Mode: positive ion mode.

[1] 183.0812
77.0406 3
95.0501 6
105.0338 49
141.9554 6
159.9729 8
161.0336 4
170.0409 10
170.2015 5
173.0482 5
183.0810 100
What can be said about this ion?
[M+H]+ of C13H10O, probably Benzophenone, O=C(c1ccccc1)c1ccccc1. Likely class: Benzene and substituted derivatives. Confidence 0.77. Eluted at 5.6 min.
Ranked candidates for C13H10O [M+H]+: Benzophenone, O=C(c1ccccc1)c1ccccc1 0.77; 1-phenylhepta-3,5-diyn-1-one, CC#CC#CCC(=O)c1ccccc1 0.04; C=C1C=CC=C1C(=O)c1ccccc1 (in silico) 0.03; none of these 0.16
Fragment ions: 95.0501: C6H7O+ (C7H4 lost); 105.0338: C7H5O+ benzoyl; 183.0810: C13H11O+ precursor

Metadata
Sample origin: Citrus sinensis
Acquired on: maXis 4G
Preparation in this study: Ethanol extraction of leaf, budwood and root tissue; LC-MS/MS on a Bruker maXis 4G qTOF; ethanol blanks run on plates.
This injection: genotype: rootstock Swingle; setting: orchard grove; strain: Valencia scion; disease rating: 4.5; extract: ethanol; material: Roots; health: Sick
Project: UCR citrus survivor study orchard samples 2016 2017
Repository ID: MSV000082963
